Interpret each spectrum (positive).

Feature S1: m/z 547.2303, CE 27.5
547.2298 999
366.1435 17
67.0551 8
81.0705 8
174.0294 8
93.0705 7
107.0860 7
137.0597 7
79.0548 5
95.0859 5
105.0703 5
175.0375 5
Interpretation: Ion formula probably C30H36NaO8+.
Peak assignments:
547.2298 = C30H36NaO8+ (precursor)
366.1435 = C20H23NaO5+•
175.0375 = C8H8NaO3+
174.0294 = C8H7NaO3+•
137.0597 = C8H9O2+
107.0860 = C8H11+
105.0703 = C8H9+
95.0859 = C7H11+
93.0705 = C7H9+
81.0705 = C6H9+
79.0548 = C6H7+
67.0551 = C5H7+

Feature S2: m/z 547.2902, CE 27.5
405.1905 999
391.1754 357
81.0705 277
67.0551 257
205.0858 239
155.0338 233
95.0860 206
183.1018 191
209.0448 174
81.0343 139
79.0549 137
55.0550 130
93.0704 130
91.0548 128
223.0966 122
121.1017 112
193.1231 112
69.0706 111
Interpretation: Likely formula C30H42O9 ([M+H]+, ion C30H43O9+).
Peak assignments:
405.1905 = C22H29O7+
391.1754 = C21H27O7+
223.0966 = C12H15O4+
209.0448 = C10H9O5+
205.0858 = C12H13O3+
193.1231 = C12H17O2+
183.1018 = C10H15O3+
155.0338 = C7H7O4+
121.1017 = C9H13+
95.0860 = C7H11+
93.0704 = C7H9+
91.0548 = C7H7+
81.0705 = C6H9+
81.0343 = C5H5O+
79.0549 = C6H7+
69.0706 = C5H9+
67.0551 = C5H7+
55.0550 = C4H7+

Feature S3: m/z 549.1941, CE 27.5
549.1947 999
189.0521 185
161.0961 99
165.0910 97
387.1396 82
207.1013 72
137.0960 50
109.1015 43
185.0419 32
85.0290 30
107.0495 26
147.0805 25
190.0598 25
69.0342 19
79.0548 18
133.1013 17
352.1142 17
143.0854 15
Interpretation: Ion formula probably C25H34NaO12+.
Peak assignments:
549.1947 = C25H34NaO12+ (precursor)
207.1013 = C12H15O3+
190.0598 = C9H11NaO3+•
189.0521 = C9H10NaO3+
185.0419 = C6H10NaO5+
165.0910 = C10H13O2+
161.0961 = C11H13O+
147.0805 = C10H11O+
143.0854 = C11H11+
137.0960 = C9H13O+
133.1013 = C10H13+
109.1015 = C8H13+
107.0495 = C7H7O+
85.0290 = C4H5O2+
79.0548 = C6H7+
69.0342 = C4H5O+

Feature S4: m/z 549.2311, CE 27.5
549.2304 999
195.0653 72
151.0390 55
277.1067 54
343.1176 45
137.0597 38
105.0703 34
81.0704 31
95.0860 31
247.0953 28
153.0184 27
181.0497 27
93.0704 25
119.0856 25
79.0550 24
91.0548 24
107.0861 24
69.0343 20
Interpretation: Small ions: 119.0856 C9H11+, 107.0861 C8H11+, 105.0703 C8H9+, 95.0860 C7H11+, 93.0704 C7H9+, 91.0548 C7H7+, 81.0704 C6H9+. Often a marker: 91.0548 (benzyl or tropylium); isomers are possible. No formula scored well. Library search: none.

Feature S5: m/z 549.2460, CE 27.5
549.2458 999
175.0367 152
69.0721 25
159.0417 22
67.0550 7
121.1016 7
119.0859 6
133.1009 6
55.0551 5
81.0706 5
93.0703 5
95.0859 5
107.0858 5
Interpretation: Candidate ion formulas, none certain: C30H38NaO8+ 0.59. Top candidate: [M+Na]+ of C30H38O8. Under C30H38NaO8+: peaks explained: 175.0367 C8H8NaO3+, 159.0417 C8H8NaO2+, 121.1016 C9H13+, 67.0550 C5H7+. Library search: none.

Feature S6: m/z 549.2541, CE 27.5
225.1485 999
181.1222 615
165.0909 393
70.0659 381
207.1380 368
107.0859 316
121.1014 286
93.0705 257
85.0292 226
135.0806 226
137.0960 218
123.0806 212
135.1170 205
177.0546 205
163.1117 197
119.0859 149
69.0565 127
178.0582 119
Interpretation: Precursor loses C12H20O10 to 225.1485. Small ions: 163.1117 C11H15O+, 137.0960 C9H13O+, 135.1170 C10H15+, 135.0806 C9H11O+, 123.0806 C8H11O+, 121.1014 C9H13+, 119.0859 C9H11+, 107.0859 C8H11+, 93.0705 C7H9+. No formula scored well. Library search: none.

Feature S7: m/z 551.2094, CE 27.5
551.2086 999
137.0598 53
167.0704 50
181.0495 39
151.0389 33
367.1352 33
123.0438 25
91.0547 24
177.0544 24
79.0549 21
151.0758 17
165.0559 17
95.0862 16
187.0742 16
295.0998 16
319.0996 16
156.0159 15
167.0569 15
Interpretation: Small ions: 167.0569 C6H7N4O2+, 151.0758 C9H11O2+, 123.0438 C7H7O2+, 95.0862 C7H11+, 91.0547 C7H7+, 79.0549 C6H7+. Often a marker: 91.0547 (benzyl or tropylium); isomers are possible. No formula scored well. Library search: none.

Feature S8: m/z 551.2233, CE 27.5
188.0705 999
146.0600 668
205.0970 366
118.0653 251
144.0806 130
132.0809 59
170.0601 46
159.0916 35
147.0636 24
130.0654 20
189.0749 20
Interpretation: Candidate ion formulas, none certain: C26H35N2O11+ 0.57. Under C26H35N2O11+: fragments: 205.0970 C11H13N2O2+, 188.0705 C11H10NO2+, 170.0601 C11H8NO+, 146.0600 C9H8NO+, 144.0806 C10H10N+, 132.0809 C9H10N+, 118.0653 C8H8N+. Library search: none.

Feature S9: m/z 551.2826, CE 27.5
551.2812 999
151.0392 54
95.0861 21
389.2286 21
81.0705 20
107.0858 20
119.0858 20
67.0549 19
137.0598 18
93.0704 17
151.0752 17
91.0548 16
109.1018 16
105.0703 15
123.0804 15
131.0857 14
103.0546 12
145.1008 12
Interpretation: Small ions: 131.0857 C10H11+, 123.0804 C8H11O+, 119.0858 C9H11+, 109.1018 C8H13+, 107.0858 C8H11+, 105.0703 C8H9+, 103.0546 C8H7+, 95.0861 C7H11+, 93.0704 C7H9+, 91.0548 C7H7+, 81.0705 C6H9+. Often a marker: 91.0548 (benzyl or tropylium); isomers are possible. No formula scored well. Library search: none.

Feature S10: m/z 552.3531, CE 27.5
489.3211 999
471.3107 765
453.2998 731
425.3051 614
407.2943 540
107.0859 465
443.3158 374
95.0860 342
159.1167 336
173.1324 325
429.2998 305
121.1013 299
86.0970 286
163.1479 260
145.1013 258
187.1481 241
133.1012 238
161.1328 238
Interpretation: Ion formula probably C30H50NO8+.
Peak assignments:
489.3211 = C29H45O6+ (loss of CH5NO2)
471.3107 = C29H43O5+ (loss of CH7NO3)
453.2998 = C29H41O4+ (loss of CH9NO4)
443.3158 = C28H43O4+
429.2998 = C27H41O4+
425.3051 = C28H41O3+
407.2943 = C28H39O2+
187.1481 = C14H19+
173.1324 = C13H17+
163.1479 = C12H19+
161.1328 = C12H17+
159.1167 = C12H15+
145.1013 = C11H13+
133.1012 = C10H13+
121.1013 = C9H13+
107.0859 = C8H11+
95.0860 = C7H11+
86.0970 = C5H12N+

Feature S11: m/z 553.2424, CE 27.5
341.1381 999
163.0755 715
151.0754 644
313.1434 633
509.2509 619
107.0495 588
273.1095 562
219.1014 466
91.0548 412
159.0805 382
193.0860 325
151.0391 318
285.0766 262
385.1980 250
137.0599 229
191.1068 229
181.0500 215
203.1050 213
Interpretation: Small ions: 107.0495 C7H7O+, 91.0548 C7H7+. Often a marker: 91.0548 (benzyl or tropylium); isomers are possible. Candidate ion formulas, none certain: C25H38N4O8P+ 0.10; C29H38NaO9+ 0.08. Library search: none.

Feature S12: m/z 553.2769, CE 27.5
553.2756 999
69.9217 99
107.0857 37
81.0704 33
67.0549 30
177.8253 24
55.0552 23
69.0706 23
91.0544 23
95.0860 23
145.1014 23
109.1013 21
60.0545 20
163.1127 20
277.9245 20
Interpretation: Ion formula probably C30H42NaO8+.
Peak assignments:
553.2756 = C30H42NaO8+ (precursor)
163.1127 = C11H15O+
145.1014 = C11H13+
109.1013 = C8H13+
107.0857 = C8H11+
95.0860 = C7H11+
91.0544 = C7H7+
81.0704 = C6H9+
69.0706 = C5H9+
67.0549 = C5H7+
55.0552 = C4H7+

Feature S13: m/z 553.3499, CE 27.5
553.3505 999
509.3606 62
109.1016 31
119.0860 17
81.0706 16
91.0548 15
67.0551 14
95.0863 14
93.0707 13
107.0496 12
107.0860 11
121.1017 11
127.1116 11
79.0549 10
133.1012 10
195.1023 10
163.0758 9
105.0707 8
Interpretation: Ion formula probably C32H50NaO6+.
Peak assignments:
553.3505 = C32H50NaO6+ (precursor)
509.3606 = C31H50NaO4+ (loss of CO2)
195.1023 = C11H15O3+
163.0758 = C10H11O2+
133.1012 = C10H13+
127.1116 = C8H15O+
121.1017 = C9H13+
119.0860 = C9H11+
109.1016 = C8H13+
107.0860 = C8H11+
107.0496 = C7H7O+
105.0707 = C8H9+
95.0863 = C7H11+
93.0707 = C7H9+
91.0548 = C7H7+
81.0706 = C6H9+
79.0549 = C6H7+
67.0551 = C5H7+

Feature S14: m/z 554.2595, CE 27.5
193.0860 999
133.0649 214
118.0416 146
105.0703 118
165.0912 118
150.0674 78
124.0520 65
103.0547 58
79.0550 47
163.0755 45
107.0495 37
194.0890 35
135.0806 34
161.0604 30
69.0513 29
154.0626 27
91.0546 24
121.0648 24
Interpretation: Likely formula C27H36O11 ([M+NH4]+, ion C27H40NO11+).
Peak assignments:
193.0860 = C11H13O3+
165.0912 = C10H13O2+
163.0755 = C10H11O2+
133.0649 = C9H9O+
118.0416 = C8H6O+•
105.0703 = C8H9+
103.0547 = C8H7+
79.0550 = C6H7+

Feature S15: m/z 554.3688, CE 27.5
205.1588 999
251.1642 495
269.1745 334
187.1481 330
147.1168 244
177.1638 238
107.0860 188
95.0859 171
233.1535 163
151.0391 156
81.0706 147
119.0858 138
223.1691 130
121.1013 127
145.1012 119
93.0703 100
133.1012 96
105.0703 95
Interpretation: Ion formula probably C30H52NO8+.
Peak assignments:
269.1745 = C15H25O4+
251.1642 = C15H23O3+
233.1535 = C15H21O2+
223.1691 = C14H23O2+
205.1588 = C14H21O+
187.1481 = C14H19+
177.1638 = C13H21+
151.0391 = C8H7O3+
147.1168 = C11H15+
145.1012 = C11H13+
133.1012 = C10H13+
121.1013 = C9H13+
119.0858 = C9H11+
107.0860 = C8H11+
105.0703 = C8H9+
95.0859 = C7H11+
93.0703 = C7H9+
81.0706 = C6H9+

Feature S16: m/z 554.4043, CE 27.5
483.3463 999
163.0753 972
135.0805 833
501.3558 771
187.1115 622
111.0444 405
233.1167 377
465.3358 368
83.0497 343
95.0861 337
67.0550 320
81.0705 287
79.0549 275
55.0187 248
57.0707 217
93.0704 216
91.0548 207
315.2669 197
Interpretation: Candidate ion formulas, none certain: C31H56NO7+ 0.53. Under C31H56NO7+: fragments: 483.3463 C31H47O4+, 465.3358 C31H45O3+, 233.1167 C14H17O3+, 187.1115 C13H15O+, 163.0753 C10H11O2+, 135.0805 C9H11O+, 111.0444 C6H7O2+, 95.0861 C7H11+, 93.0704 C7H9+, 91.0548 C7H7+, 83.0497 C5H7O+, 81.0705 C6H9+, 79.0549 C6H7+, 67.0550 C5H7+, 57.0707 C4H9+, 55.0187 C3H3O+. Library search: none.

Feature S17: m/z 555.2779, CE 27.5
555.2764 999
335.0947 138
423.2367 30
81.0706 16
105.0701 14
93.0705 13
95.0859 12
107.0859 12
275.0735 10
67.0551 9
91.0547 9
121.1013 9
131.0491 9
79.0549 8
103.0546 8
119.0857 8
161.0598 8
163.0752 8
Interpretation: Ion formula probably C26H44NaO11+.
Peak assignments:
555.2764 = C26H44NaO11+ (precursor)
423.2367 = C21H36NaO7+
335.0947 = C11H20NaO10+
275.0735 = C9H16NaO8+
163.0752 = C10H11O2+
161.0598 = C10H9O2+
131.0491 = C9H7O+
121.1013 = C9H13+
119.0857 = C9H11+
107.0859 = C8H11+
105.0701 = C8H9+
103.0546 = C8H7+
95.0859 = C7H11+
93.0705 = C7H9+
91.0547 = C7H7+
81.0706 = C6H9+
79.0549 = C6H7+
67.0551 = C5H7+

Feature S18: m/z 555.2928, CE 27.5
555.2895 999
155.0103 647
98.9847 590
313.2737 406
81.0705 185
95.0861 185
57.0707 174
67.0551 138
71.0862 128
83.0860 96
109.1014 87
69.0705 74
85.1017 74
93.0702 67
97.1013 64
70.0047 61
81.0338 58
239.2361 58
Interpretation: Candidate ion formulas, none certain: C25H48O11P+ 0.60; C30H44NaO8+ 0.29; C27H48KO9+ 0.10. Top candidate: [M+H]+ of C25H47O11P. Under C25H48O11P+: fragments: 313.2737 C19H37O3+, 155.0103 C3H8O5P+, 109.1014 C8H13+, 98.9847 H4O4P+, 97.1013 C7H13+, 95.0861 C7H11+, 93.0702 C7H9+, 85.1017 C6H13+, 83.0860 C6H11+, 81.0705 C6H9+, 81.0338 C5H5O+, 71.0862 C5H11+, 69.0705 C5H9+, 67.0551 C5H7+, 57.0707 C4H9+. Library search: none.

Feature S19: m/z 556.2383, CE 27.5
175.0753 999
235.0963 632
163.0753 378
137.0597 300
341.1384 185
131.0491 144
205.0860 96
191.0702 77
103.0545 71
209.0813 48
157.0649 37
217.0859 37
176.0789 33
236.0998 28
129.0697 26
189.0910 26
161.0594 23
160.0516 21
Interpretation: Tentatively Olivil 4'-O-glucoside, COc1cc(C2OCC(O)(Cc3ccc(OC4OC(CO)C(O)C(O)C4O)c(OC)c3)C2CO)ccc1O or a related isomer (C26H34O12, [M+NH4]+).
Ranked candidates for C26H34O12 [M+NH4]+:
Tanegoside (Not validated), COc1cc(C2OCC(C(OC3OC(CO)C(O)C(O)C3O)c3ccc(O)c(OC)c3)C2CO)ccc1O, p=0.06
Olivil 4'-O-glucoside, COc1cc(C2OCC(O)(Cc3ccc(OC4OC(CO)C(O)C(O)C4O)c(OC)c3)C2CO)ccc1O, p=0.04
something else, p=0.90
Peak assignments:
235.0963 = C13H15O4+
209.0813 = C11H13O4+
205.0860 = C12H13O3+
191.0702 = C11H11O3+
175.0753 = C11H11O2+
163.0753 = C10H11O2+
137.0597 = C8H9O2+
131.0491 = C9H7O+
103.0545 = C8H7+

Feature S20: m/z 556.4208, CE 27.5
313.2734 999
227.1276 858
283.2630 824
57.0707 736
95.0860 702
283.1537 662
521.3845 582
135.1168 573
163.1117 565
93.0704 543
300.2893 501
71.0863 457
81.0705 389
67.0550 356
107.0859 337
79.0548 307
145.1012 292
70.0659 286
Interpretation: Precursor loses H2O + NH3 to 521.3845. Candidate ion formulas, none certain: C31H58NO7+ 0.74. Under C31H58NO7+: assigned ions: 521.3845 C31H53O6+, 313.2734 C19H37O3+, 300.2893 C18H38NO2+, 283.2630 C18H35O2+, 283.1537 C15H23O5+, 227.1276 C12H19O4+, 163.1117 C11H15O+, 145.1012 C11H13+, 135.1168 C10H15+, 107.0859 C8H11+, 95.0860 C7H11+, 93.0704 C7H9+, 81.0705 C6H9+, 79.0548 C6H7+, 71.0863 C5H11+, 70.0659 C4H8N+, 67.0550 C5H7+, 57.0707 C4H9+. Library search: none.

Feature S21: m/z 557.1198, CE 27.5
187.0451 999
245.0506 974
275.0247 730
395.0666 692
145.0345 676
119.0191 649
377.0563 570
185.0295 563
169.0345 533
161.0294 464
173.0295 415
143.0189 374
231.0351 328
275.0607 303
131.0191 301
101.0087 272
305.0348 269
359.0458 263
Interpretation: Precursor loses C6H10O5 to 395.0666, C6H12O6 to 377.0563. No formula scored well. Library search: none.

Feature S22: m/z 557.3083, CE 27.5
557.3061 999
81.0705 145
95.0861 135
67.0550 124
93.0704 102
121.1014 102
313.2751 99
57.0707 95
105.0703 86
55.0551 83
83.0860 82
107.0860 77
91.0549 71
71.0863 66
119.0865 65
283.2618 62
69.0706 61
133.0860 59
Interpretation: Ion formula probably C30H46NaO8+.
Peak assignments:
557.3061 = C30H46NaO8+ (precursor)
313.2751 = C19H37O3+
121.1014 = C9H13+
119.0865 = C9H11+
107.0860 = C8H11+
105.0703 = C8H9+
95.0861 = C7H11+
93.0704 = C7H9+
91.0549 = C7H7+
83.0860 = C6H11+
81.0705 = C6H9+
71.0863 = C5H11+
69.0706 = C5H9+
67.0550 = C5H7+
57.0707 = C4H9+
55.0551 = C4H7+

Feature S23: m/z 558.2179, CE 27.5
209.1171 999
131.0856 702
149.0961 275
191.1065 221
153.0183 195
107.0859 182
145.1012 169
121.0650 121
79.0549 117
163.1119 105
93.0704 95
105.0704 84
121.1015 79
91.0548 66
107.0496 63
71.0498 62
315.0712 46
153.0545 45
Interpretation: Tentatively CC(C=CCC1C(=O)CCC1CC(=O)O)OC1OC(COC(=O)c2cc(O)c(O)c(O)c2)C(O)C(O)C1O or a related isomer (C25H32O13, [M+NH4]+). Class: Fatty Acyls.
Ranked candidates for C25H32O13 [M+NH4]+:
CC(C=CCC1C(=O)CCC1CC(=O)O)OC1OC(COC(=O)c2cc(O)c(O)c(O)c2)C(O)C(O)C1O, p=0.06
O=C(O)CC1CCC(=O)C1CC=CCCOC1OC(COC(=O)c2cc(O)c(O)c(O)c2)C(O)C(O)C1O, p=0.06
something else, p=0.88
Peak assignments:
315.0712 = C13H15O9+
209.1171 = C12H17O3+
191.1065 = C12H15O2+
163.1119 = C11H15O+
153.0545 = C8H9O3+
153.0183 = C7H5O4+
149.0961 = C10H13O+
145.1012 = C11H13+
131.0856 = C10H11+
121.1015 = C9H13+
121.0650 = C8H9O+
107.0859 = C8H11+
107.0496 = C7H7O+
105.0704 = C8H9+
93.0704 = C7H9+
91.0548 = C7H7+
79.0549 = C6H7+
71.0498 = C4H7O+

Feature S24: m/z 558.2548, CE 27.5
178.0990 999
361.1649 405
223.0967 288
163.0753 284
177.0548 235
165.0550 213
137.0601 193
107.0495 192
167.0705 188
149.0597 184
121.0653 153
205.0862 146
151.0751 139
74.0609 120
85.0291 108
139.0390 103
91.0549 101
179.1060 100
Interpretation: Likely formula C26H36O12 ([M+NH4]+, ion C26H40NO12+).
Peak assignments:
361.1649 = C20H25O6+
223.0967 = C12H15O4+
205.0862 = C12H13O3+
179.1060 = C11H15O2+
178.0990 = C11H14O2+•
177.0548 = C10H9O3+
167.0705 = C9H11O3+
165.0550 = C9H9O3+
163.0753 = C10H11O2+
151.0751 = C9H11O2+
149.0597 = C9H9O2+
139.0390 = C7H7O3+
137.0601 = C8H9O2+
121.0653 = C8H9O+
107.0495 = C7H7O+
91.0549 = C7H7+
85.0291 = C4H5O2+

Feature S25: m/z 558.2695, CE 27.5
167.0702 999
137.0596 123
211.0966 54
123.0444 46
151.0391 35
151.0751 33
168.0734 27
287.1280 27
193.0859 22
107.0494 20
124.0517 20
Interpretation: Ion formula probably C30H40NO9+.
Peak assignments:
211.0966 = C11H15O4+
167.0702 = C9H11O3+
137.0596 = C8H9O2+
123.0444 = C7H7O2+

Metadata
Source given for the study: Callistemon rigidus
Acquired on: Q Exactive
Study: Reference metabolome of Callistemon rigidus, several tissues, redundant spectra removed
